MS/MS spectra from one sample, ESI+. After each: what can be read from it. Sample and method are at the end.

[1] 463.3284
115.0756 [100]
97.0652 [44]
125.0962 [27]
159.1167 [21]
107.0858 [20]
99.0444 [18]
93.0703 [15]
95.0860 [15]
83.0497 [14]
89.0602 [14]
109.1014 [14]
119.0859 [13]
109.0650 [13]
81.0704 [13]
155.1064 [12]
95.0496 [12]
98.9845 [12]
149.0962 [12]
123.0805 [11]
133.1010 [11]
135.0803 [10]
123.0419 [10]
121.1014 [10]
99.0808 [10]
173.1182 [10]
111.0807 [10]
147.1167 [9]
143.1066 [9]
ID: Low-mass fragments fit 173.1182 C9H17O3+, 159.1167 C12H15+, 149.0962 C10H13O+, 147.1167 C11H15+, 125.0962 C8H13O+, 123.0805 C8H11O+, 121.1014 C9H13+, 119.0859 C9H11+, 115.0756 C6H11O2+, 111.0807 C7H11O+, 109.1014 C8H13+, 109.0650 C7H9O+, 107.0858 C8H11+, 99.0808 C6H11O+, 99.0444 C5H7O2+, 97.0652 C6H9O+, 95.0860 C7H11+, 95.0496 C6H7O+, 93.0703 C7H9+, 89.0602 C4H9O2+, 83.0497 C5H7O+, 81.0704 C6H9+. Ranked ion formulas (unconfirmed): C25H43N4O4+ 0.16; C24H47O8+ 0.11. It comes off at 244 s.

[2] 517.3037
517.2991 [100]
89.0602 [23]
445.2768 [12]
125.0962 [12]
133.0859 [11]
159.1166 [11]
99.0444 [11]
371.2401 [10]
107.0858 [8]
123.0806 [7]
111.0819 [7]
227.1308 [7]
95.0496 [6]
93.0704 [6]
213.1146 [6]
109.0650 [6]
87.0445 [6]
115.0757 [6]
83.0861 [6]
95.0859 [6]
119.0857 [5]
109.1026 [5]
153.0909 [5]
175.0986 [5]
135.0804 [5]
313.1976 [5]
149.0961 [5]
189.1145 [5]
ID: Low-mass fragments fit 159.1166 C12H15+, 149.0961 C10H13O+, 135.0804 C9H11O+, 125.0962 C8H13O+, 123.0806 C8H11O+, 119.0857 C9H11+, 115.0757 C6H11O2+, 109.0650 C7H9O+, 107.0858 C8H11+, 99.0444 C5H7O2+, 95.0859 C7H11+, 95.0496 C6H7O+, 93.0704 C7H9+, 89.0602 C4H9O2+, 87.0445 C4H7O2+, 83.0861 C6H11+. Commonly read as 89.0602 (polyethylene glycol unit), though other structures fit. It comes off at 245 s.

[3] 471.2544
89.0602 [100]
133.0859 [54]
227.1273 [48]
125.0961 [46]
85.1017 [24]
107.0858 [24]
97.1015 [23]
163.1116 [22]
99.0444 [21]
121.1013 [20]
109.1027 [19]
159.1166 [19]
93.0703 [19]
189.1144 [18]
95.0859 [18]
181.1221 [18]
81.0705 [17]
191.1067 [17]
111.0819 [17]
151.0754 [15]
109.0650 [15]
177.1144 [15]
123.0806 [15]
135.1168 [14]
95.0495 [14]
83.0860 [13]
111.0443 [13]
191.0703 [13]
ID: Low-mass fragments fit 159.1166 C12H15+, 135.1168 C10H15+, 125.0961 C8H13O+, 123.0806 C8H11O+, 121.1013 C9H13+, 111.0443 C6H7O2+, 109.0650 C7H9O+, 107.0858 C8H11+, 99.0444 C5H7O2+, 97.1015 C7H13+, 95.0859 C7H11+, 95.0495 C6H7O+, 93.0703 C7H9+, 89.0602 C4H9O2+, 85.1017 C6H13+, 83.0860 C6H11+, 81.0705 C6H9+. Commonly read as 89.0602 (polyethylene glycol unit), though other structures fit. Ranked ion formulas (unconfirmed): C19H39N2O11+ 0.26. It comes off at 245 s.

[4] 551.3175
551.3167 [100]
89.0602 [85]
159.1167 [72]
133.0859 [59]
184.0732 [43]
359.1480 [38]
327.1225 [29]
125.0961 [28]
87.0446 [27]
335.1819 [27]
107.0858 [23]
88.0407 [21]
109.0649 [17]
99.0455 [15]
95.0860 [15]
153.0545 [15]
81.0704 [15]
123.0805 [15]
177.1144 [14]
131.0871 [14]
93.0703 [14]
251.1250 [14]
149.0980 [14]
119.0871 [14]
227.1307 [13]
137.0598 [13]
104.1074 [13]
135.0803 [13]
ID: Low-mass fragments fit 159.1167 C12H15+, 125.0961 C8H13O+, 123.0805 C8H11O+, 109.0649 C7H9O+, 107.0858 C8H11+, 104.1074 C5H14NO+, 95.0860 C7H11+, 93.0703 C7H9+, 89.0602 C4H9O2+, 87.0446 C4H7O2+, 81.0704 C6H9+. Commonly read as 104.1074 (choline), 89.0602 (polyethylene glycol unit), though other structures fit. It comes off at 246 s.

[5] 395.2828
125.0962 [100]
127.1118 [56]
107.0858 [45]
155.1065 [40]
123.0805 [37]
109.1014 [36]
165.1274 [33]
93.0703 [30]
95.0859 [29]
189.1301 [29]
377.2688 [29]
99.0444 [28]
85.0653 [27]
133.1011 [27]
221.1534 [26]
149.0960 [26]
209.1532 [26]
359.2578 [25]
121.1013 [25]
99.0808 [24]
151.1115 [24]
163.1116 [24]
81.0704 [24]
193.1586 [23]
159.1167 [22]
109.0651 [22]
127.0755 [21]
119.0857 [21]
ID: Low-mass fragments fit 159.1167 C12H15+, 127.1118 C8H15O+, 127.0755 C7H11O2+, 125.0962 C8H13O+, 123.0805 C8H11O+, 121.1013 C9H13+, 119.0857 C9H11+, 109.1014 C8H13+, 109.0651 C7H9O+, 107.0858 C8H11+, 99.0808 C6H11O+, 99.0444 C5H7O2+, 95.0859 C7H11+, 93.0703 C7H9+, 85.0653 C5H9O+, 81.0704 C6H9+. Ranked ion formulas (unconfirmed): C20H43O5S+ 0.17. It comes off at 246 s.

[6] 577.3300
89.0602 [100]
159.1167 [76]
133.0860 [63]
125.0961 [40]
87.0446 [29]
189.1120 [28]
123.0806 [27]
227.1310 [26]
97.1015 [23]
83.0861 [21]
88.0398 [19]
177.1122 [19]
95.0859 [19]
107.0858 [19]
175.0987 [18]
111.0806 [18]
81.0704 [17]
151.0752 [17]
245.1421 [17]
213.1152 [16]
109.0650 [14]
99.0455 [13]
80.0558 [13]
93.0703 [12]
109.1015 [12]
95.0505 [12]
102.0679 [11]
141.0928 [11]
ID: Low-mass fragments fit 159.1167 C12H15+, 125.0961 C8H13O+, 123.0806 C8H11O+, 111.0806 C7H11O+, 109.1015 C8H13+, 109.0650 C7H9O+, 107.0858 C8H11+, 97.1015 C7H13+, 95.0859 C7H11+, 93.0703 C7H9+, 89.0602 C4H9O2+, 88.0398 C3H6NO2+, 87.0446 C4H7O2+, 83.0861 C6H11+, 81.0704 C6H9+. Commonly read as 89.0602 (polyethylene glycol unit), though other structures fit. It comes off at 246 s.

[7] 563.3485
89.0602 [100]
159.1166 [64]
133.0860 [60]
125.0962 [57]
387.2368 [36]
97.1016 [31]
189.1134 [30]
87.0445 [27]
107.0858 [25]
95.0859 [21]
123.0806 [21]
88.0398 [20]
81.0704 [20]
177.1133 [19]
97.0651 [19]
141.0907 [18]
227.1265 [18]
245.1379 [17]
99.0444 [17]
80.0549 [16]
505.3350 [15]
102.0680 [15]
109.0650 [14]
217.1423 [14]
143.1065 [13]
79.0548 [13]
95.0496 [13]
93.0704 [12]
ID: Low-mass fragments fit 159.1166 C12H15+, 125.0962 C8H13O+, 123.0806 C8H11O+, 109.0650 C7H9O+, 107.0858 C8H11+, 99.0444 C5H7O2+, 97.1016 C7H13+, 97.0651 C6H9O+, 95.0859 C7H11+, 95.0496 C6H7O+, 93.0704 C7H9+, 89.0602 C4H9O2+, 88.0398 C3H6NO2+, 87.0445 C4H7O2+, 81.0704 C6H9+, 79.0548 C6H7+. Commonly read as 89.0602 (polyethylene glycol unit), though other structures fit. It comes off at 247 s.

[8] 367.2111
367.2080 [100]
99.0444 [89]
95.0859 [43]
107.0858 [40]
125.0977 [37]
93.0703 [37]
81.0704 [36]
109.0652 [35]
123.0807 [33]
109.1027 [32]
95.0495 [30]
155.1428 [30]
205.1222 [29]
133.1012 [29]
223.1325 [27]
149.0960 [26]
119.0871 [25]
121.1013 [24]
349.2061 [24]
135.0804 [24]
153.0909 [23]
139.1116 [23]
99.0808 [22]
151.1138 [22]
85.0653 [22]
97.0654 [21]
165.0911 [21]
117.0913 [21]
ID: Ranked ion formulas (unconfirmed): C20H31O6+ 0.61. If C20H31O6+: peaks explained: 223.1325 C13H19O3+, 205.1222 C13H17O2+, 165.0911 C10H13O2+, 155.1428 C10H19O+, 153.0909 C9H13O2+, 149.0960 C10H13O+, 139.1116 C9H15O+, 135.0804 C9H11O+, 123.0807 C8H11O+, 121.1013 C9H13+, 117.0913 C6H13O2+, 109.0652 C7H9O+, 107.0858 C8H11+, 99.0808 C6H11O+, 99.0444 C5H7O2+, 97.0654 C6H9O+, 95.0859 C7H11+, 95.0495 C6H7O+, 93.0703 C7H9+, 85.0653 C5H9O+, 81.0704 C6H9+. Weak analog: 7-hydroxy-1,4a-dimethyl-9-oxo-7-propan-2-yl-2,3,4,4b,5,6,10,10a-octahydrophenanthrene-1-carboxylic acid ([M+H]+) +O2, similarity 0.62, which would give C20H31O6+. It comes off at 247 s.

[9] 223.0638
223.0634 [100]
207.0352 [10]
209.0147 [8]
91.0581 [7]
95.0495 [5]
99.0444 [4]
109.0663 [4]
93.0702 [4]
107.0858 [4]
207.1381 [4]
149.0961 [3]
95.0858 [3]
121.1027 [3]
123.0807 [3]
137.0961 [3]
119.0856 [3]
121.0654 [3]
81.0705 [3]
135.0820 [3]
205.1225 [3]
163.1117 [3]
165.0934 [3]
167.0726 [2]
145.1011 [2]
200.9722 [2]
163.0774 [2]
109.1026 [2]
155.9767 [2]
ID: Likely inorganic or metal-containing ion. This scan alone may not settle the call. Confidence 0.72. It comes off at 248 s.

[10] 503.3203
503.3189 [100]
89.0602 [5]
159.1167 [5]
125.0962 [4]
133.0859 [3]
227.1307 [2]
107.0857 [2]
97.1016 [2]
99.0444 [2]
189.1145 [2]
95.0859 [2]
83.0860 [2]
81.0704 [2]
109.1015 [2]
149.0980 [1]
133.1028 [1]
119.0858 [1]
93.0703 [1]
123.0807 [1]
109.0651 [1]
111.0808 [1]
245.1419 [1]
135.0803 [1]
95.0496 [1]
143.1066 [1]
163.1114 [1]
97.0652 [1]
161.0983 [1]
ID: Low-mass fragments fit 159.1167 C12H15+, 125.0962 C8H13O+, 123.0807 C8H11O+, 119.0858 C9H11+, 111.0808 C7H11O+, 109.1015 C8H13+, 109.0651 C7H9O+, 107.0857 C8H11+, 99.0444 C5H7O2+, 97.1016 C7H13+, 97.0652 C6H9O+, 95.0859 C7H11+, 95.0496 C6H7O+, 93.0703 C7H9+, 89.0602 C4H9O2+, 83.0860 C6H11+, 81.0704 C6H9+. Commonly read as 89.0602 (polyethylene glycol unit), though other structures fit. It comes off at 248 s.

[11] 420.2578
385.2218 [100] C20H33O7+ (H2O + NH3 lost)
227.1273 [76] C12H19O4+
95.0859 [49] C7H11+
125.0961 [47] C8H13O+
213.1116 [44] C11H17O4+
189.1120 [42] C9H17O4+
386.2254 [28]
245.1376 [28] C12H21O5+
109.1015 [27] C8H13+
97.1016 [26] C7H13+
83.0860 [26] C6H11+
215.1271 [24] C11H19O4+
107.0857 [23] C8H11+
363.2143 [21]
123.0434 [19] C7H7O2+
403.2871 [19]
111.0808 [19] C7H11O+
93.0703 [19] C7H9+
229.1427 [18] C12H21O4+
231.1260 [18] C14H17NO2+•
175.0989 [17] C11H13NO+•
81.0705 [17] C6H9+
99.0444 [17] C5H7O2+
361.2346 [17]
123.0805 [16] C8H11O+
121.1014 [16] C9H13+
109.0650 [16] C7H9O+
135.0821 [14]
ID: Best ion formula, uncertain: C20H38NO8+. It comes off at 249 s.

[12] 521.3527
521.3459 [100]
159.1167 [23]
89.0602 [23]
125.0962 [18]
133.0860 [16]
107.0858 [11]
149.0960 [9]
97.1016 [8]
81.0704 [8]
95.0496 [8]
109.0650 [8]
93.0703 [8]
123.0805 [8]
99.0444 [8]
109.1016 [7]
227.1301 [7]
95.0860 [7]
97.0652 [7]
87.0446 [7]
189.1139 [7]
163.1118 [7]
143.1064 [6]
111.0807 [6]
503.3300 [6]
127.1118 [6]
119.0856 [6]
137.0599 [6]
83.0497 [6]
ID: Low-mass fragments fit 163.1118 C11H15O+, 159.1167 C12H15+, 127.1118 C8H15O+, 125.0962 C8H13O+, 123.0805 C8H11O+, 119.0856 C9H11+, 111.0807 C7H11O+, 109.1016 C8H13+, 109.0650 C7H9O+, 107.0858 C8H11+, 99.0444 C5H7O2+, 97.1016 C7H13+, 97.0652 C6H9O+, 95.0860 C7H11+, 95.0496 C6H7O+, 93.0703 C7H9+, 89.0602 C4H9O2+, 87.0446 C4H7O2+, 83.0497 C5H7O+, 81.0704 C6H9+. Commonly read as 89.0602 (polyethylene glycol unit), though other structures fit. It comes off at 249 s.

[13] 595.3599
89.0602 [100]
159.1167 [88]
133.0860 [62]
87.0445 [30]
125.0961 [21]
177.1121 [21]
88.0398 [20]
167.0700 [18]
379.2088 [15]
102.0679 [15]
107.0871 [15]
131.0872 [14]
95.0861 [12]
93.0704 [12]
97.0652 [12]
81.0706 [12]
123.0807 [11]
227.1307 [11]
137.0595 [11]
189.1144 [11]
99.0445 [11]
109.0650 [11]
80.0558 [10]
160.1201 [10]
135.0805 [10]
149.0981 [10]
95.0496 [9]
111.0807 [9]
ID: Low-mass fragments fit 159.1167 C12H15+, 135.0805 C9H11O+, 125.0961 C8H13O+, 123.0807 C8H11O+, 111.0807 C7H11O+, 109.0650 C7H9O+, 99.0445 C5H7O2+, 97.0652 C6H9O+, 95.0861 C7H11+, 95.0496 C6H7O+, 93.0704 C7H9+, 89.0602 C4H9O2+, 88.0398 C3H6NO2+, 87.0445 C4H7O2+, 81.0706 C6H9+. Commonly read as 89.0602 (polyethylene glycol unit), though other structures fit. Ranked ion formulas (unconfirmed): C31H51N2O9+ 0.09. It comes off at 250 s.

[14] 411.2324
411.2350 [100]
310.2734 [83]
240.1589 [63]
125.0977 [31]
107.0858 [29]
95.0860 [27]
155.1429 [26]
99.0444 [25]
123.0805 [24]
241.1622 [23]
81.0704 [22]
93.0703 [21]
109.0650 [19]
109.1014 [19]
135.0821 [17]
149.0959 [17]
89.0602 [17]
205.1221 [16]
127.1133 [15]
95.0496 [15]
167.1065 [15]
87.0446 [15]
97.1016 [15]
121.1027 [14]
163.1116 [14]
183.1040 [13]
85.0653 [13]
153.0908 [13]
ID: Low-mass fragments fit 123.0805 C8H11O+, 109.1014 C8H13+, 109.0650 C7H9O+, 107.0858 C8H11+, 99.0444 C5H7O2+, 97.1016 C7H13+, 95.0860 C7H11+, 95.0496 C6H7O+, 93.0703 C7H9+, 89.0602 C4H9O2+, 87.0446 C4H7O2+, 85.0653 C5H9O+, 81.0704 C6H9+. Commonly read as 89.0602 (polyethylene glycol unit), though other structures fit. It comes off at 250 s.

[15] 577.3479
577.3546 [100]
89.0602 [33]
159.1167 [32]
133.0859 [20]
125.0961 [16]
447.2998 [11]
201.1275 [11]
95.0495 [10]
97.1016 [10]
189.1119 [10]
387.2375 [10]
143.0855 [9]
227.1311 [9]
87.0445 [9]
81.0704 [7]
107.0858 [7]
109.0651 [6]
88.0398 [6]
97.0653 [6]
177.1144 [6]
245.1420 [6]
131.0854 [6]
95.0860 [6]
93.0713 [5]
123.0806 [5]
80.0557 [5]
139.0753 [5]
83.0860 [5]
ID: Low-mass fragments fit 159.1167 C12H15+, 143.0855 C11H11+, 131.0854 C10H11+, 125.0961 C8H13O+, 123.0806 C8H11O+, 109.0651 C7H9O+, 107.0858 C8H11+, 97.1016 C7H13+, 97.0653 C6H9O+, 95.0860 C7H11+, 95.0495 C6H7O+, 89.0602 C4H9O2+, 88.0398 C3H6NO2+, 87.0445 C4H7O2+, 83.0860 C6H11+, 81.0704 C6H9+. Commonly read as 89.0602 (polyethylene glycol unit), though other structures fit. Ranked ion formulas (unconfirmed): C31H49N2O8+ 0.24. It comes off at 250 s.

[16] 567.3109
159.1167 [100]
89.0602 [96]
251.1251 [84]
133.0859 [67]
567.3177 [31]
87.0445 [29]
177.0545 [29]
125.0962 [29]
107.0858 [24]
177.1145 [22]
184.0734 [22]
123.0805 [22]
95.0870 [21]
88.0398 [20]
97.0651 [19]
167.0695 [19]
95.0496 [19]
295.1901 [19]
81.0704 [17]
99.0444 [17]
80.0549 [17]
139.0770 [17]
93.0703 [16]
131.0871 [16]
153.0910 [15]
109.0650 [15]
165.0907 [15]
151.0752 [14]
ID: Low-mass fragments fit 159.1167 C12H15+, 125.0962 C8H13O+, 123.0805 C8H11O+, 109.0650 C7H9O+, 107.0858 C8H11+, 99.0444 C5H7O2+, 97.0651 C6H9O+, 95.0496 C6H7O+, 93.0703 C7H9+, 89.0602 C4H9O2+, 88.0398 C3H6NO2+, 87.0445 C4H7O2+, 81.0704 C6H9+. Commonly read as 89.0602 (polyethylene glycol unit), though other structures fit. Ranked ion formulas (unconfirmed): C25H47N2O12+ 0.15. It comes off at 252 s.

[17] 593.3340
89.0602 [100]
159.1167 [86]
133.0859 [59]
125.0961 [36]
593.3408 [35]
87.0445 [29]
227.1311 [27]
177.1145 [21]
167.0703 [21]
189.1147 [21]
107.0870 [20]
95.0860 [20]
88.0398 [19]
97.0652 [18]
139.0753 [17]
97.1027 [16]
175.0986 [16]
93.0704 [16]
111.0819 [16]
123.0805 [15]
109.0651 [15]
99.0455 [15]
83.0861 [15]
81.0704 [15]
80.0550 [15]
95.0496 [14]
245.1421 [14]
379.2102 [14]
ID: Low-mass fragments fit 159.1167 C12H15+, 125.0961 C8H13O+, 123.0805 C8H11O+, 109.0651 C7H9O+, 97.0652 C6H9O+, 95.0860 C7H11+, 95.0496 C6H7O+, 93.0704 C7H9+, 89.0602 C4H9O2+, 88.0398 C3H6NO2+, 87.0445 C4H7O2+, 83.0861 C6H11+, 81.0704 C6H9+. Commonly read as 89.0602 (polyethylene glycol unit), though other structures fit. It comes off at 252 s.

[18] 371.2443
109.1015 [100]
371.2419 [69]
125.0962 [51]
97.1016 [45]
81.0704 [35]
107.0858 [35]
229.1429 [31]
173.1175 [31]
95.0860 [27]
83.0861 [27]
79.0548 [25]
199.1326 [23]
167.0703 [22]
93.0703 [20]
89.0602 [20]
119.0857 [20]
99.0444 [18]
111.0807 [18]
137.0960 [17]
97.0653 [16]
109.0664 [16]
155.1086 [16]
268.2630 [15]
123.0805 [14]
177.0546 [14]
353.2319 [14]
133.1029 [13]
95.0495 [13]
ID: Ranked ion formulas (unconfirmed): C20H35O6+ 0.72. If right, neutral C20H34O6, [M+H]+. If C20H35O6+: peaks explained: 353.2319 C20H33O5+, 229.1429 C12H21O4+, 199.1326 C11H19O3+, 177.0546 C10H9O3+, 173.1175 C9H17O3+, 167.0703 C9H11O3+, 137.0960 C9H13O+, 125.0962 C8H13O+, 123.0805 C8H11O+, 119.0857 C9H11+, 111.0807 C7H11O+, 109.1015 C8H13+, 107.0858 C8H11+, 99.0444 C5H7O2+, 97.1016 C7H13+, 97.0653 C6H9O+, 95.0860 C7H11+, 95.0495 C6H7O+, 93.0703 C7H9+, 89.0602 C4H9O2+, 83.0861 C6H11+, 81.0704 C6H9+, 79.0548 C6H7+. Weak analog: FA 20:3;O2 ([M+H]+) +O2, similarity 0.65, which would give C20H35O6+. It comes off at 252 s.

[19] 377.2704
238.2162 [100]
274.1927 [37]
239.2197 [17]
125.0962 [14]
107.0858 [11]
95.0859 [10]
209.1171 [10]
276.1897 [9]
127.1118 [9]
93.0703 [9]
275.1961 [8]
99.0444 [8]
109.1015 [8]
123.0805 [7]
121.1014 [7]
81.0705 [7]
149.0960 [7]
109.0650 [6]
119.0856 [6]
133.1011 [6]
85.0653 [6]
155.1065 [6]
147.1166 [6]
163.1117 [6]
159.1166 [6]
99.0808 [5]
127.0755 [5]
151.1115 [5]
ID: Low-mass fragments fit 159.1166 C12H15+, 147.1166 C11H15+, 127.1118 C8H15O+, 127.0755 C7H11O2+, 125.0962 C8H13O+, 123.0805 C8H11O+, 121.1014 C9H13+, 119.0856 C9H11+, 109.1015 C8H13+, 109.0650 C7H9O+, 107.0858 C8H11+, 99.0808 C6H11O+, 99.0444 C5H7O2+, 95.0859 C7H11+, 93.0703 C7H9+, 85.0653 C5H9O+, 81.0705 C6H9+. It comes off at 253 s.

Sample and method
Source given for the study: drinking fountain
MS platform: Q Exactive
Preparation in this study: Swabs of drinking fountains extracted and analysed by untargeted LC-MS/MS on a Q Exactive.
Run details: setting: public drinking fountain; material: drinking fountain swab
Dataset: Wide MS Course Human Habitat Group 5
